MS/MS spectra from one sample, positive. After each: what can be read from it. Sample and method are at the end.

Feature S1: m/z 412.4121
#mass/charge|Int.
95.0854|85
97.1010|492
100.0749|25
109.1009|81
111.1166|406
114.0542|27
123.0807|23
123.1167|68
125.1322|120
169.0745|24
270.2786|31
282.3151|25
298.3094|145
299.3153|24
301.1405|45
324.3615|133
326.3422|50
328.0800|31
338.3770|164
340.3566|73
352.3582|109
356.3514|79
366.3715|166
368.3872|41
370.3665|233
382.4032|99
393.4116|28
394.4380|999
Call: Neutral losses: C3H6 to 370.3665, C2H6O to 366.3715. Fragments with one fitting formula: 125.1322 C9H17+, 123.1167 C9H15+, 111.1166 C8H15+, 109.1009 C8H13+, 97.1010 C7H13+, 95.0854 C7H11+. RT = 48.0 min

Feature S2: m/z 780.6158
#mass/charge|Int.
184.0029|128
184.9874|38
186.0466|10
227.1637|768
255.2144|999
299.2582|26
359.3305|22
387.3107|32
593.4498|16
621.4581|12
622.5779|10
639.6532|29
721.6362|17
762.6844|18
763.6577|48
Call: The ion is C42H86NO11+. This scan alone may not settle the call. Some main peaks are unassigned, so the spectrum may be mixed. RT = 48.5 min

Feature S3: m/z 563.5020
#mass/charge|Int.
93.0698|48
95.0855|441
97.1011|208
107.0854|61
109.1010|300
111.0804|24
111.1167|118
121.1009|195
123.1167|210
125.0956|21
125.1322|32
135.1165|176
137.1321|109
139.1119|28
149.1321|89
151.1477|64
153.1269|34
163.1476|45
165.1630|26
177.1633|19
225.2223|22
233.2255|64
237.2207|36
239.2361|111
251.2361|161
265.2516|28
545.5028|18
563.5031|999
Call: Ion formula probably C36H67O4+. RT = 48.8 min.
Assigned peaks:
- m/z 93.0698 C7H9+
- m/z 95.0855 C7H11+
- m/z 97.1011 C7H13+
- m/z 107.0854 C8H11+
- m/z 109.1010 C8H13+
- m/z 111.0804 C7H11O+
- m/z 111.1167 C8H15+
- m/z 121.1009 C9H13+
- m/z 123.1167 C9H15+
- m/z 125.0956 C8H13O+
- m/z 125.1322 C9H17+
- m/z 135.1165 C10H15+
- m/z 137.1321 C10H17+
- m/z 139.1119 C9H15O+
- m/z 149.1321 C11H17+
- m/z 151.1477 C11H19+
- m/z 153.1269 C10H17O+
- m/z 163.1476 C12H19+
- m/z 165.1630 C12H21+
- m/z 177.1633 C13H21+
- m/z 225.2223 C15H29O+
- m/z 233.2255 C17H29+
- m/z 237.2207 C16H29O+
- m/z 239.2361 C16H31O+
- m/z 251.2361 C17H31O+
- m/z 265.2516 C18H33O+
- m/z 563.5031 C36H67O4+ (precursor)

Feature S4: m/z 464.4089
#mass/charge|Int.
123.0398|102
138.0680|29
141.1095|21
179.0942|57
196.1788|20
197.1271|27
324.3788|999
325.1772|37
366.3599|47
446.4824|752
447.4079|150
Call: The ion is C29H54NO3+. This scan alone may not settle the call. Some main peaks are unassigned, so the spectrum may be mixed. RT = 49.9 min

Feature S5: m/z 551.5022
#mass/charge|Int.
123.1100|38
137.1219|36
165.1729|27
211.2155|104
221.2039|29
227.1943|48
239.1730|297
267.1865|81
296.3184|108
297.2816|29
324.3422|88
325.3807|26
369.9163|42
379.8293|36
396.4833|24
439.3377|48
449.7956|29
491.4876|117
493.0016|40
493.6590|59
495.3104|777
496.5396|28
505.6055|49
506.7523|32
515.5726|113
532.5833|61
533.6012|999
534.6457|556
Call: The ion is C35H67O4+. This scan alone may not settle the call. RT = 50.5 min

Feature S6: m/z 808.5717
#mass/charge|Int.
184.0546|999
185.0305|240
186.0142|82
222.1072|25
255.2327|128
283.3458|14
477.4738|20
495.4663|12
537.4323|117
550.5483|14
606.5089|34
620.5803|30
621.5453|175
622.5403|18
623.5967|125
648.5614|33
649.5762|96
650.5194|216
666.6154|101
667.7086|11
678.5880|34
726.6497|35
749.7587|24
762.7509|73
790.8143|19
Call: Ion formula probably C42H83NO11P+. This scan alone may not settle the call. Some main peaks are unassigned, so the spectrum may be mixed. RT = 52.5 min

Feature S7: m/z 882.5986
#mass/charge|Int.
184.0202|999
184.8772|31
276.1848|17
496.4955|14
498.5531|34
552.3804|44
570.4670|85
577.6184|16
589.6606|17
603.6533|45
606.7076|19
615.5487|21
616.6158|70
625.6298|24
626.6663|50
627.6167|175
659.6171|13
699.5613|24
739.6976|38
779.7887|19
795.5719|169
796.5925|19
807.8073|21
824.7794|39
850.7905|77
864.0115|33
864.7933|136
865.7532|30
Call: Ion formula probably C52H85NO8P+. RT = 53.2 min

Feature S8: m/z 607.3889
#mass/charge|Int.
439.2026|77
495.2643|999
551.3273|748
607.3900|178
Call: Ion C38H56O4P+, likely [M+H]+ of C38H55O4P; structure open. RT = 53.2 min.
Structure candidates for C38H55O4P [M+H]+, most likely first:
- CC(C)(C)c1ccc(OP(=O)(Oc2ccc(C(C)(C)C)cc2C(C)(C)C)Oc2ccc(C(C)(C)C)cc2C(C)(C)C)cc1 (in silico) 0.17
- (2-tert-butylphenyl) bis(2,4-ditert-butylphenyl) phosphate, CC(C)(C)c1ccc(OP(=O)(Oc2ccccc2C(C)(C)C)Oc2ccc(C(C)(C)C)cc2C(C)(C)C)c(C(C)(C)C)c1 0.03
- not listed 0.80
Assigned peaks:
- m/z 439.2026 C26H32O4P+ (loss of C12H24)
- m/z 495.2643 C30H40O4P+ (loss of C8H16)
- m/z 551.3273 C34H48O4P+ (loss of C4H8)
- m/z 607.3900 C38H56O4P+ (precursor)

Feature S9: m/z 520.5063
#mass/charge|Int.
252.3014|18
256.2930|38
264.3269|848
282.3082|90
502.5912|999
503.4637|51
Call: Likely inorganic or metal-containing ion. RT = 54.0 min

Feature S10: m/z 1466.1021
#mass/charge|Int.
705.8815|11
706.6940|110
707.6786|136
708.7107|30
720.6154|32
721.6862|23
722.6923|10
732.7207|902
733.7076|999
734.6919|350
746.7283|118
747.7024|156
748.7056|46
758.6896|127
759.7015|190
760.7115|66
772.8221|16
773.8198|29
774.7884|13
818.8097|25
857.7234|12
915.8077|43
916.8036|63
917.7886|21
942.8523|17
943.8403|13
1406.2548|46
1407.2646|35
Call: Ion formula probably C81H159O17P2+. Some main peaks are unassigned, so the spectrum may be mixed. RT = 54.7 min

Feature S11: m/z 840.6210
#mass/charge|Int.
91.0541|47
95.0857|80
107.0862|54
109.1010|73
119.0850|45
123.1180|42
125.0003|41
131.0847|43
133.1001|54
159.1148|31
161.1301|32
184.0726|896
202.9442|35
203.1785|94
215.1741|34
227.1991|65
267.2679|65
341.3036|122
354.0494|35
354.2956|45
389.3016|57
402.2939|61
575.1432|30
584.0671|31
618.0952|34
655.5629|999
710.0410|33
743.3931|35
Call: Fragments with one fitting formula: 109.1010 C8H13+, 107.0862 C8H11+, 95.0857 C7H11+. RT = 54.8 min

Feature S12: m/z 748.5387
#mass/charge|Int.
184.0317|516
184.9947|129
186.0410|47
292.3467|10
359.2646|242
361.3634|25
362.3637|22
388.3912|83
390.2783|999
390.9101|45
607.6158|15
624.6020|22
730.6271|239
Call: Ion formula probably C36H78NO14+. The call may need more than this one scan. RT = 55.3 min.
Assigned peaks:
- m/z 388.3912 C27H50N+
- m/z 390.2783 C27H36NO+

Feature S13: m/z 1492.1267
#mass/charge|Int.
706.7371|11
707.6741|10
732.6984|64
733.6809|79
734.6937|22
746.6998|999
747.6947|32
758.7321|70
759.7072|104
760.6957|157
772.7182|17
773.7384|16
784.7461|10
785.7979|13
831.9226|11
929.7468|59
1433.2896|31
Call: Ion formula probably C82H161N2O16P2+. This ion alone may not settle the call. Some main peaks are unassigned, so the spectrum may be mixed. RT = 55.7 min

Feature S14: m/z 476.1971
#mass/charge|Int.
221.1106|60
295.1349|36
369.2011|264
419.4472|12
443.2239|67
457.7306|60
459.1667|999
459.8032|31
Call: Likely siloxane background ion. This scan alone may not settle the call. RT = 56.5 min

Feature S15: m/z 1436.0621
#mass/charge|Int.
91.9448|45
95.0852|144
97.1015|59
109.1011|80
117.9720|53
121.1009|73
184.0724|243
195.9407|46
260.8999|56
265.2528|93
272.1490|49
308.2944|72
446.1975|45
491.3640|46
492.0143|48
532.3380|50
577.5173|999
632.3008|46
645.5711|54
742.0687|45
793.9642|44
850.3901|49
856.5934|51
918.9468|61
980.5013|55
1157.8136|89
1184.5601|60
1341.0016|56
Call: Fragments with one fitting formula: 121.1009 C9H13+, 109.1011 C8H13+, 97.1015 C7H13+, 95.0852 C7H11+. RT = 57.5 min

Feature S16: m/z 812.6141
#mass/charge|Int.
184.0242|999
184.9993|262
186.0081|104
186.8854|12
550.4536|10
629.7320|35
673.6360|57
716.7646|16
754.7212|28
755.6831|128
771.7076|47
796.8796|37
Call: Tentatively the lipid PC 38:3 (C46H86NO8P, [M+H]+). RT = 58.3 min.
Assigned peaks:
- m/z 184.0242 C7H6NO5+
- m/z 184.9993 C7H6O4P+
- m/z 186.0081 C7H7O4P+•

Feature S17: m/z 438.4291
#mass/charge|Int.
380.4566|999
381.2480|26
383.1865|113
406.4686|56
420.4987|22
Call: Ion formula probably C28H56NO2+. This scan alone may not settle the call. Some main peaks are unassigned, so the spectrum may be mixed. RT = 60.4 min

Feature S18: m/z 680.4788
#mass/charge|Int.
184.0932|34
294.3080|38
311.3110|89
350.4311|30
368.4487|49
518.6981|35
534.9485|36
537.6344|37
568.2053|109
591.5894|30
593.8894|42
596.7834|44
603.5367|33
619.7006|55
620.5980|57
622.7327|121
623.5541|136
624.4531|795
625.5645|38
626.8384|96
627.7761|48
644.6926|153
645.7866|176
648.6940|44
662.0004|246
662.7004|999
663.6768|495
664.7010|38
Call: Ion formula probably C42H67NO4P+. This ion alone may not settle the call. RT = 61.5 min

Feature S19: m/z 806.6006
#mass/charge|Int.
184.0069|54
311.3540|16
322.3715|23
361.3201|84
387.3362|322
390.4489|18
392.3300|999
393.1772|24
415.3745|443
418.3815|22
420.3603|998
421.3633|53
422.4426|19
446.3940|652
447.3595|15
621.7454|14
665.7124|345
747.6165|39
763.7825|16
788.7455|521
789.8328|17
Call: Ion formula probably C47H85NO7P+. This scan alone may not settle the call. RT = 62.3 min.
Assigned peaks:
- m/z 415.3745 C25H51O4+

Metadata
Sample origin: Homo sapiens
MS platform: LTQ Orbitrap Velos
Time: 36 h
Material: primary lung fibroblasts
Method: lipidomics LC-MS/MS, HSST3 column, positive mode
Treatment: mock infection (control)
Data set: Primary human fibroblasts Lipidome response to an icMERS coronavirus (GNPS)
